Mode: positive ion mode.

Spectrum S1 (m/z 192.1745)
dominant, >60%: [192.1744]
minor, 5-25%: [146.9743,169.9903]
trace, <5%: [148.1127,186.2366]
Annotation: Best ion formula, uncertain: C13H22N+. tR 8.6 min.

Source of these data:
Acquired on: Q Exactive
Method: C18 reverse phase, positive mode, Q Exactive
Run type: blank
Dataset: ONR Primary - Rat - plasma
Keywords: GNPS, ONR, sleep, metabolomics
MassIVE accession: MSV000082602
